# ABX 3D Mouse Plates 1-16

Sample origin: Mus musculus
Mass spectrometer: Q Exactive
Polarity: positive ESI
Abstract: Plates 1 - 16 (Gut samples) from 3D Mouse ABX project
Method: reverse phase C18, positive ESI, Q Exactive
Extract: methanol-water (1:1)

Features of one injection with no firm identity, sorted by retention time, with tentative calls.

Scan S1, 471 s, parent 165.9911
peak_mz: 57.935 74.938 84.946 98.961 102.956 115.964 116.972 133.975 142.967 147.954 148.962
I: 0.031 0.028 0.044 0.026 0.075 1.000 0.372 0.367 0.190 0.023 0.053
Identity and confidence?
Likely inorganic or metal-containing ion. Estimated probability 0.80.

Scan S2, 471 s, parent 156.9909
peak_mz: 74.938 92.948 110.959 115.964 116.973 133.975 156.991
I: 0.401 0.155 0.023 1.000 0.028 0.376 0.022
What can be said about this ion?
Likely inorganic or metal-containing ion. Estimated probability 0.80.

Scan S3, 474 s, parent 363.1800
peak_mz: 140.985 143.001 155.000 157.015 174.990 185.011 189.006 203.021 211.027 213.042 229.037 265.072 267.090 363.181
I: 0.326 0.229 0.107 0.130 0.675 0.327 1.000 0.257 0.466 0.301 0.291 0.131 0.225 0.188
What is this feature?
Likely metal adduct ion. Estimated probability 0.86.

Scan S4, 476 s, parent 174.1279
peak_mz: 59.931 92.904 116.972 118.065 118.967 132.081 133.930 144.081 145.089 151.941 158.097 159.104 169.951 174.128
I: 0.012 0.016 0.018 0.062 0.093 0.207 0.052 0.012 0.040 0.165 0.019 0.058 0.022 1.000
ann: - - - [C8H8N+ loss of C4H8] - [C9H10N+ loss of C3H6] - [C10H10N+ loss of C2H6] [C10H11N+•] - [C11H12N+ loss of CH4] [C11H13N+•] - [C12H16N+ (precursor)]
What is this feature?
Likely 2,2,4-Trimethyl-1,2-dihydroquinoline, CC1=CC(C)(C)Nc2ccccc21 (C12H15N, [M+H]+). Estimated probability 0.79.
Possible structures for C12H15N [M+H]+ (probability): 2,2,4-Trimethyl-1,2-dihydroquinoline, CC1=CC(C)(C)Nc2ccccc21 79%; not listed 21%

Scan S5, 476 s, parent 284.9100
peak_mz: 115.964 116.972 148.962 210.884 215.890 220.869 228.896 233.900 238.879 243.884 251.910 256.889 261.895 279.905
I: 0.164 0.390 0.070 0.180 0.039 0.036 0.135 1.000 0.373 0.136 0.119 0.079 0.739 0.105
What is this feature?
Likely inorganic or metal-containing ion. Estimated probability 0.80.

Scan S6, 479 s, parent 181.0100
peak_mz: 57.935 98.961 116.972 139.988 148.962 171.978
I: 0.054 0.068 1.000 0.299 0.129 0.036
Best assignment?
Likely inorganic or metal-containing ion. Estimated probability 0.80.

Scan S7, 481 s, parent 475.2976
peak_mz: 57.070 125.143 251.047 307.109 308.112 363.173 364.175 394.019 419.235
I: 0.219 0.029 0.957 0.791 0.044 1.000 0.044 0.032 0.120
ann: [C4H9+] - [C12H12O4P+] [C16H20O4P+ loss of C12H24] - [C20H28O4P+ loss of C8H16] - - [C24H36O4P+ loss of C4H8]
Annotation?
[M+H]+ of C28H43O4P; best candidate, uncertain: bis(2,4-ditert-butylphenyl) hydrogen phosphate, CC(C)(C)c1ccc(OP(=O)(O)Oc2ccc(C(C)(C)C)cc2C(C)(C)C)c(C(C)(C)C)c1. Class: Organic phosphoric acids and derivatives. Estimated probability 0.58.
Possible structures for C28H43O4P [M+H]+ (probability): bis(2,4-ditert-butylphenyl) hydrogen phosphate, CC(C)(C)c1ccc(OP(=O)(O)Oc2ccc(C(C)(C)C)cc2C(C)(C)C)c(C(C)(C)C)c1 58%; not listed 42%

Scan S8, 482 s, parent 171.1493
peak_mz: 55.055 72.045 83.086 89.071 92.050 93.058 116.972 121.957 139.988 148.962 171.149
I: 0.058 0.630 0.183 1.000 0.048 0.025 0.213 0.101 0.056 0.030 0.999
ann: [C4H7+ loss of C5H12N2O] [C3H6NO+ loss of C6H13N] [C6H11+ loss of C3H8N2O] [C3H9N2O+ loss of C6H10] [C6H6N+ loss of C3H13NO] - - - - - [C9H19N2O+ (precursor)]
Best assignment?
[M+H]+ of C9H18N2O; best candidate, uncertain: 3-Cyclohexyl-1,1-dimethylurea, CN(C)C(=O)NC1CCCCC1. Estimated probability 0.57.
Possible structures for C9H18N2O [M+H]+ (probability): 3-Cyclohexyl-1,1-dimethylurea, CN(C)C(=O)NC1CCCCC1 57%; not listed 43%

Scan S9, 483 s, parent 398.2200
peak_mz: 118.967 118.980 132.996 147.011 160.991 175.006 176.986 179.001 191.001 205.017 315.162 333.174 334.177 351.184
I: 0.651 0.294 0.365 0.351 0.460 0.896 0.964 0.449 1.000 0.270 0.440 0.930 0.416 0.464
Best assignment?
Candidate ion formulas, none certain: C17H36NO7S+ (89% of fragment height). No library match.

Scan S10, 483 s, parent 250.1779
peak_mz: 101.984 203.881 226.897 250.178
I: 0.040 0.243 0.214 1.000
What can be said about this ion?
Ion formula C13H25NNaO2+; adduct and structure open. This ion alone may not settle the call.

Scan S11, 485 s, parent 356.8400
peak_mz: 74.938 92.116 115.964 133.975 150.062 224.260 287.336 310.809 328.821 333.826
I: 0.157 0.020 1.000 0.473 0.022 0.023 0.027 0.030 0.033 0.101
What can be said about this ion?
Likely inorganic or metal-containing ion. Estimated probability 0.80.

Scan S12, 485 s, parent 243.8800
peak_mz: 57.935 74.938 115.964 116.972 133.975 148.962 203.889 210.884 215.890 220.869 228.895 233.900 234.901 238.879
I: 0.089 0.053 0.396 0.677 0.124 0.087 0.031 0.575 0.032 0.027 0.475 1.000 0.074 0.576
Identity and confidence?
Likely inorganic or metal-containing ion. Estimated probability 0.80.

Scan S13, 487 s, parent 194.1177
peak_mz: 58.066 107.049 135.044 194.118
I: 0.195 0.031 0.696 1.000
ann: [C3H8N+ loss of C8H8O2] [C7H7O+ loss of C4H9NO] [C8H7O2+ loss of C3H9N] [C11H16NO2+ (precursor)]
Which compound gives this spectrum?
[M]+ of C11H16NO2; best candidate, uncertain: (4-carboxyphenyl)methyl-trimethylazanium, C[N+](C)(C)Cc1ccc(C(=O)O)cc1. Estimated probability 0.58.
Possible structures for C11H16NO2 [M]+ (probability): (4-carboxyphenyl)methyl-trimethylazanium, C[N+](C)(C)Cc1ccc(C(=O)O)cc1 58%; (3-carboxyphenyl)methyl-trimethylazanium, C[N+](C)(C)Cc1cccc(C(=O)O)c1 6%; not listed 36%

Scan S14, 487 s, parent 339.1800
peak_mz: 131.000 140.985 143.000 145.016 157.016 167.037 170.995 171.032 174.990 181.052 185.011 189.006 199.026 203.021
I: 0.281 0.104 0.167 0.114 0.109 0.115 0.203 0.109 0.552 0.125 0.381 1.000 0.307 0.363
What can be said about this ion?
Likely metal adduct ion. Estimated probability 0.66.

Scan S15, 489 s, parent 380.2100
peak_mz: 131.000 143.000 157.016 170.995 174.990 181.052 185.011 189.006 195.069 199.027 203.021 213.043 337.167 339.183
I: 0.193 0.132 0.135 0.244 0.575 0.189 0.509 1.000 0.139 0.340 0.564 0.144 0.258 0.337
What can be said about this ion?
Likely metal adduct ion. Estimated probability 0.87.

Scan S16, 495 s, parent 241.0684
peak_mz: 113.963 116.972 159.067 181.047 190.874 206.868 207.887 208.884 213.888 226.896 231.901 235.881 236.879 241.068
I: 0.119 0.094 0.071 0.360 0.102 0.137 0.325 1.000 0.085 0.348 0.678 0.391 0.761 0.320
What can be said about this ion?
Likely inorganic or metal-containing ion. Estimated probability 0.80.

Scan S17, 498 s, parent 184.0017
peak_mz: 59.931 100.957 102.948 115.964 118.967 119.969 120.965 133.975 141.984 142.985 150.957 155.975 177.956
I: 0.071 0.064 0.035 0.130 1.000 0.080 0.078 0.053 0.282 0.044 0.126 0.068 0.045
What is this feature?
Likely inorganic or metal-containing ion. Estimated probability 0.80.

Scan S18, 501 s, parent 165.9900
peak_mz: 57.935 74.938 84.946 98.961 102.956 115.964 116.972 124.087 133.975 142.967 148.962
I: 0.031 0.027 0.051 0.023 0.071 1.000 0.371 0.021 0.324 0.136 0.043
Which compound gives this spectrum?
Likely inorganic or metal-containing ion. Estimated probability 0.80.

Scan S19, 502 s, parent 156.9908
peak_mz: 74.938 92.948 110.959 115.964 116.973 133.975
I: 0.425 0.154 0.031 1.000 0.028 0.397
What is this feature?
Likely inorganic or metal-containing ion. Estimated probability 0.80.

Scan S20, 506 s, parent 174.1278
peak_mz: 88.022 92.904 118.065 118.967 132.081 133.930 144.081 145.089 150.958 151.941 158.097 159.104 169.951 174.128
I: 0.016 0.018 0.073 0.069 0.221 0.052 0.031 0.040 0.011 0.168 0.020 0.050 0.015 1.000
ann: - - [C8H8N+ loss of C4H8] - [C9H10N+ loss of C3H6] - [C10H10N+ loss of C2H6] [C10H11N+•] - - [C11H12N+ loss of CH4] [C11H13N+•] - [C12H16N+ (precursor)]
Identity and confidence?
Likely 2,2,4-Trimethyl-1,2-dihydroquinoline, CC1=CC(C)(C)Nc2ccccc21 (C12H15N, [M+H]+). Estimated probability 0.80.
Possible structures for C12H15N [M+H]+ (probability): 2,2,4-Trimethyl-1,2-dihydroquinoline, CC1=CC(C)(C)Nc2ccccc21 80%; not listed 20%

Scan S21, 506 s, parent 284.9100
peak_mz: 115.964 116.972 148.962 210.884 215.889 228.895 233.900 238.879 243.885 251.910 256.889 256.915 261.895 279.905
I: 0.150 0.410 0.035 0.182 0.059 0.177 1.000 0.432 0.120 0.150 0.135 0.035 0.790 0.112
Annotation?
Likely inorganic or metal-containing ion. Estimated probability 0.80.

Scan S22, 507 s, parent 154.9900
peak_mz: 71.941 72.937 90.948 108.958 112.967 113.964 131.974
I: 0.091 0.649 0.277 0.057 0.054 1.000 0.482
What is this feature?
Likely inorganic or metal-containing ion. Estimated probability 0.80.

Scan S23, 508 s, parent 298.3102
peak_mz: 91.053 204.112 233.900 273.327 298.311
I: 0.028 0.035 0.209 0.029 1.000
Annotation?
Ion formula C19H40NO+; adduct and structure open.

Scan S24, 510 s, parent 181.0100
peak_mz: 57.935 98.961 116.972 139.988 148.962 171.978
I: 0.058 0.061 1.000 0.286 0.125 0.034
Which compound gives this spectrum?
Likely inorganic or metal-containing ion. Estimated probability 0.80.

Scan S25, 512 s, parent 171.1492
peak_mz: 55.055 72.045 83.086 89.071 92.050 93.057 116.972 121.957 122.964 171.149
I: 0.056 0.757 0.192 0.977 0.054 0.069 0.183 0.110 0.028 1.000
ann: [C4H7+ loss of C5H12N2O] [C3H6NO+ loss of C6H13N] [C6H11+ loss of C3H8N2O] [C3H9N2O+ loss of C6H10] [C6H6N+ loss of C3H13NO] - - - - [C9H19N2O+ (precursor)]
Best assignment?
[M+H]+ of C9H18N2O; best candidate, uncertain: 3-Cyclohexyl-1,1-dimethylurea, CN(C)C(=O)NC1CCCCC1. Estimated probability 0.58.
Possible structures for C9H18N2O [M+H]+ (probability): 3-Cyclohexyl-1,1-dimethylurea, CN(C)C(=O)NC1CCCCC1 58%; not listed 42%

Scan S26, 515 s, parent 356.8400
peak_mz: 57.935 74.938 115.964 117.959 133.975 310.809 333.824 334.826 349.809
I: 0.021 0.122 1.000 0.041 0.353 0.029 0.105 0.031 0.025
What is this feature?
Likely inorganic or metal-containing ion. Estimated probability 0.80.

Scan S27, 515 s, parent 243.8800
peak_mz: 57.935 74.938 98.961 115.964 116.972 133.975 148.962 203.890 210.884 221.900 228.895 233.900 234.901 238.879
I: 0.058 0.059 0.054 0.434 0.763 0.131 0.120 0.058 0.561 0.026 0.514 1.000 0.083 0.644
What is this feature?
Likely inorganic or metal-containing ion. Estimated probability 0.80.

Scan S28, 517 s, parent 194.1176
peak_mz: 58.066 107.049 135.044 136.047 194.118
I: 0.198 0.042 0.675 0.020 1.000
ann: [C3H8N+ loss of C8H8O2] [C7H7O+ loss of C4H9NO] [C8H7O2+ loss of C3H9N] - [C11H16NO2+ (precursor)]
Which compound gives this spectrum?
[M]+ of C11H16NO2; best candidate, uncertain: (4-carboxyphenyl)methyl-trimethylazanium, C[N+](C)(C)Cc1ccc(C(=O)O)cc1. Estimated probability 0.58.
Possible structures for C11H16NO2 [M]+ (probability): (4-carboxyphenyl)methyl-trimethylazanium, C[N+](C)(C)Cc1ccc(C(=O)O)cc1 58%; (3-carboxyphenyl)methyl-trimethylazanium, C[N+](C)(C)Cc1cccc(C(=O)O)c1 6%; not listed 36%

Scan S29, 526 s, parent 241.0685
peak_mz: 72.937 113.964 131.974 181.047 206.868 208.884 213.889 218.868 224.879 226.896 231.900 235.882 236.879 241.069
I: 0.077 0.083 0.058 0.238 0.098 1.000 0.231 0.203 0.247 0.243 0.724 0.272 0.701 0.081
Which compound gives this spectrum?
Likely inorganic or metal-containing ion. Estimated probability 0.80.
